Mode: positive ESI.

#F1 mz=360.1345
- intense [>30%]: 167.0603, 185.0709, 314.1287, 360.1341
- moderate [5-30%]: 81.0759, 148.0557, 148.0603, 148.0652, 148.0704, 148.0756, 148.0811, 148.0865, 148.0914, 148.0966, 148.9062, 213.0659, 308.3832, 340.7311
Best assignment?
Ion C21H18N3O3+, likely [M+H]+ of C21H17N3O3; structure open. Estimated probability 0.86. Retention time: 14.3 min.
Peaks: 360.1341 C21H18N3O3+ precursor; 314.1287 C20H16N3O+ (CH2O2 lost); 213.0659 C12H9N2O2+; 185.0709 C11H9N2O+; 167.0603 C11H7N2+

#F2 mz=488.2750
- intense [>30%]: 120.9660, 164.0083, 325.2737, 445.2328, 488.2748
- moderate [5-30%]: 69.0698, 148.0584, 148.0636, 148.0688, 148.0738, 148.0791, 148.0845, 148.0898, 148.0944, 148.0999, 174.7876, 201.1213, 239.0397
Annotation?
Probably LPE 17:1, C22H44NO7P, as [M+Na]+. Another ion of the same compound would help confirm this. Estimated probability 0.86. Retention time: 14.7 min.
Peaks: 488.2748 C22H44NNaO7P+ precursor; 445.2328 C20H39NaO7P+ (C2H5N lost); 325.2737 C20H37O3+; 164.0083 C2H8NNaO4P+; 69.0698 C5H9+

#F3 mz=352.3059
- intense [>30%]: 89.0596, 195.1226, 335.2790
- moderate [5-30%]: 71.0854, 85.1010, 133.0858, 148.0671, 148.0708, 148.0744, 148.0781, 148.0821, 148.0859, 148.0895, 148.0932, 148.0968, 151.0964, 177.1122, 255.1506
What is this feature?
[M+NH4]+ of C18H38O5; a weak lead is 2-[2-[2-(2-decoxyethoxy)ethoxy]ethoxy]ethanol, CCCCCCCCCCOCCOCCOCCOCCO or something close to it. Estimated probability 0.60. Retention time: 15.0 min.
Peaks: 335.2790 C18H39O5+ (NH3 lost); 195.1226 C8H19O5+; 151.0964 C6H15O4+; 85.1010 C6H13+; 71.0854 C5H11+
Structure candidates for C18H38O5 [M+NH4]+, most likely first: 2-[2-[2-(2-decoxyethoxy)ethoxy]ethoxy]ethanol, CCCCCCCCCCOCCOCCOCCOCCO: 0.60; 2-[2-[2-[2-(8-methylnonoxy)ethoxy]ethoxy]ethoxy]ethanol, CC(C)CCCCCCCOCCOCCOCCOCCO: 0.03; not listed: 0.37

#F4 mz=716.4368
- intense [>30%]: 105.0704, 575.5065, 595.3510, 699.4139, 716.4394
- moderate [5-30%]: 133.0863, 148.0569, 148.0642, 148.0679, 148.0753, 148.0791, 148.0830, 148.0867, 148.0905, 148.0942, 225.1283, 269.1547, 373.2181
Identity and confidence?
Not annotated. Retention time: 15.0 min.

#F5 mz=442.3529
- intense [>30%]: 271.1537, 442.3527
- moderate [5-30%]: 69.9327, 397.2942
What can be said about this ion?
Best ion formula, uncertain: C25H48NO5+. Estimated probability 0.54. Retention time: 15.2 min.
Peaks: 442.3527 C25H48NO5+ precursor; 397.2942 C23H41O5+ (C2H7N lost); 271.1537 C14H23O5+

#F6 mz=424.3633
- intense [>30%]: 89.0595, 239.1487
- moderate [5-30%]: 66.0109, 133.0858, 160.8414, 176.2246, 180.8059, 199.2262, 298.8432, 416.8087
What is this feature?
[M+NH4]+ of C22H46O6; a weak lead is Laureth-5, CCCCCCCCCCCCOCCOCCOCCOCCOCCO or something close to it. Estimated probability 0.67. Retention time: 15.3 min.
Peaks: 239.1487 C10H23O6+
Structure candidates for C22H46O6 [M+NH4]+, most likely first: Laureth-5, CCCCCCCCCCCCOCCOCCOCCOCCOCCO: 0.67; CCCCCCCCCCC(C)OCCOCCOCCOCCOCCO: 0.06; not listed: 0.27

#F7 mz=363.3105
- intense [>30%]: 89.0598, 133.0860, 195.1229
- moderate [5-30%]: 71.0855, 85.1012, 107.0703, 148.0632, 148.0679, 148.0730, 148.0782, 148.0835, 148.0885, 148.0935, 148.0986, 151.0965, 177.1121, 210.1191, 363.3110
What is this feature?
[M+H]+ of C20H42O5; a weak lead is 3,6,9,12-Tetraoxatetracosan-1-ol, CCCCCCCCCCCCOCCOCCOCCOCCO or something close to it. Estimated probability 0.58. Retention time: 15.4 min.
Peaks: 363.3110 C20H43O5+ precursor; 195.1229 C8H19O5+; 151.0965 C6H15O4+; 107.0703 C4H11O3+; 85.1012 C6H13+; 71.0855 C5H11+
Structure candidates for C20H42O5 [M+H]+, most likely first: 3,6,9,12-Tetraoxatetracosan-1-ol, CCCCCCCCCCCCOCCOCCOCCOCCO: 0.42; 2-[2-[2-[2-(2-methylundecoxy)ethoxy]ethoxy]ethoxy]ethanol, CCCCCCCCCC(C)COCCOCCOCCOCCO: 0.04; 2-[2-[2-[2-(3-methylundecoxy)ethoxy]ethoxy]ethoxy]ethanol, CCCCCCCCC(C)CCOCCOCCOCCOCCO: 0.04; 2-[2-[2-[2-(8-methylundecoxy)ethoxy]ethoxy]ethoxy]ethanol, CCCC(C)CCCCCCCOCCOCCOCCOCCO: 0.03; not listed: 0.47

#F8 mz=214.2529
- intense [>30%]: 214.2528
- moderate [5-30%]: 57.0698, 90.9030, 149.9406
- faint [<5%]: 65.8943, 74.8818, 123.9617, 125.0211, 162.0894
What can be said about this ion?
Composition C14H32N+; not identified further. Retention time: 15.9 min.

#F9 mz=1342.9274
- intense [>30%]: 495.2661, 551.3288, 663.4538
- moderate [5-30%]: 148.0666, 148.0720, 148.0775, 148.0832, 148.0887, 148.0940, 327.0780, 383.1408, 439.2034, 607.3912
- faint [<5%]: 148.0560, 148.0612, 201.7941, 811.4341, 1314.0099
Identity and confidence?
Best ion formula, uncertain: C84H130NO8P2+. Another ion of the same compound would help confirm this. Much of the strong signal is not assigned to this ion. Retention time: 16.5 min.

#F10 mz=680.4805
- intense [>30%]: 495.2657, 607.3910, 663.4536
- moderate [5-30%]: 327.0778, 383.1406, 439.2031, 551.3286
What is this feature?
[M+NH4]+ of C42H63O4P, probably Tris(2,4-di-tert-butylphenyl)phosphate, CC(C)(C)c1ccc(OP(=O)(Oc2ccc(C(C)(C)C)cc2C(C)(C)C)Oc2ccc(C(C)(C)C)cc2C(C)(C)C)c(C(C)(C)C)c1. Likely class: Organic phosphoric acids and derivatives. Estimated probability 0.72. Retention time: 16.5 min.
Peaks: 663.4536 C42H64O4P+ (NH3 lost); 607.3910 C38H56O4P+ (C4H11N lost); 551.3286 C34H48O4P+; 495.2657 C30H40O4P+; 439.2031 C26H32O4P+; 383.1406 C22H24O4P+; 327.0778 C18H16O4P+
Structure candidates for C42H63O4P [M+NH4]+, most likely first: Tris(2,4-di-tert-butylphenyl)phosphate, CC(C)(C)c1ccc(OP(=O)(Oc2ccc(C(C)(C)C)cc2C(C)(C)C)Oc2ccc(C(C)(C)C)cc2C(C)(C)C)c(C(C)(C)C)c1: 0.72; tris(3,5-ditert-butylphenyl) phosphate, CC(C)(C)c1cc(OP(=O)(Oc2cc(C(C)(C)C)cc(C(C)(C)C)c2)Oc2cc(C(C)(C)C)cc(C(C)(C)C)c2)cc(C(C)(C)C)c1: 0.04; not listed: 0.24

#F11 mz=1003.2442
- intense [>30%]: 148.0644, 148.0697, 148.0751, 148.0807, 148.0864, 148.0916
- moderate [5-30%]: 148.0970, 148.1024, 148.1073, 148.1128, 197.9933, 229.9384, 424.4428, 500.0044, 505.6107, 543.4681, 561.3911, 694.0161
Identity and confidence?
No annotation. Retention time: 17.2 min.

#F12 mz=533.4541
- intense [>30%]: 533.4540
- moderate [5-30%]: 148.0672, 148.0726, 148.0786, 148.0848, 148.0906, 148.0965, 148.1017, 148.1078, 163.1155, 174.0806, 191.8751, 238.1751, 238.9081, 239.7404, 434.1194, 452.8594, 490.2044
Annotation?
Fragments with one fitting formula: 148.1078 C5H14N3O2+. Retention time: 18.6 min.

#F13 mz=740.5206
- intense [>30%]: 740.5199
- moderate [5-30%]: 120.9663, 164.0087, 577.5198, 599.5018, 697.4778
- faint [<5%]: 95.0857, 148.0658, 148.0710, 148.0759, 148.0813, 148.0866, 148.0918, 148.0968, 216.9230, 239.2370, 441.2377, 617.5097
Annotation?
Ion C39H76NNaO8P+, likely [M+Na]+ of C39H76NO8P; structure open. A better scan would help confirm this. Estimated probability 0.82. Retention time: 19.0 min.
Peaks: 740.5199 C39H76NNaO8P+ precursor; 697.4778 C37H71NaO8P+ (C2H5N lost); 617.5097 C37H70NaO5+; 599.5018 C37H68NaO4+; 577.5198 C37H69O4+; 441.2377 C21H39NaO6P+; 239.2370 C16H31O+; 164.0087 C2H8NNaO4P+; 95.0857 C7H11+

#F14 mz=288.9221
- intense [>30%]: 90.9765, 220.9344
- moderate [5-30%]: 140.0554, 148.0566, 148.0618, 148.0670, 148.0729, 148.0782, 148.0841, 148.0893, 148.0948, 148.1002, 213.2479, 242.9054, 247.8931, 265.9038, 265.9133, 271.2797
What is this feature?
Likely inorganic or metal-containing ion. A better scan would help confirm this. Estimated probability 0.71. Retention time: 19.2 min.

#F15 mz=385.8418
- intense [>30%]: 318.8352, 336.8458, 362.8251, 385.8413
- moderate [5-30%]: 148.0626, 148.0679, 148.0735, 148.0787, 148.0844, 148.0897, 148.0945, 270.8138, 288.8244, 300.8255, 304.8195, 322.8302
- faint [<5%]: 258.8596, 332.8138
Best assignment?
Likely inorganic or metal-containing ion. Estimated probability 0.80. Retention time: 19.6 min.

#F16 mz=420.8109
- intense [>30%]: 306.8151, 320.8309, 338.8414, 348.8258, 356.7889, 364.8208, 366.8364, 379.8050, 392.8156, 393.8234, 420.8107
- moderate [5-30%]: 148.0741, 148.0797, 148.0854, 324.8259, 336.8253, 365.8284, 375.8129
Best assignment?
Likely inorganic or metal-containing ion. Estimated probability 0.80. Retention time: 19.8 min.

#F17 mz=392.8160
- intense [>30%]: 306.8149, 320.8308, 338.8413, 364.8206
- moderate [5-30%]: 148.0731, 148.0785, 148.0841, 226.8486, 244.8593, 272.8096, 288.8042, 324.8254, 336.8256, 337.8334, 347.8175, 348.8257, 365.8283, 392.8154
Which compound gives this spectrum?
Likely inorganic or metal-containing ion. Estimated probability 0.80. Retention time: 20.0 min.

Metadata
Organism or sample type: Escherichia coli
Acquired on: Orbitrap Fusion Lumos
Preparation in this study: Culture extracted with methanol-water (4:1); reverse phase C18 LC-MS/MS, positive electrospray, Orbitrap Fusion Lumos.
Sample: method: C18 reverse phase, positive ESI, Orbitrap Fusion Lumos; genotype: expressing Bifidobacterium bile salt hydrolase; treatment: untreated; extract: methanol-water (4:1); strain: BL21(DE3); material: bacterial culture; bile acid set: unconjugated (CD)
Dataset: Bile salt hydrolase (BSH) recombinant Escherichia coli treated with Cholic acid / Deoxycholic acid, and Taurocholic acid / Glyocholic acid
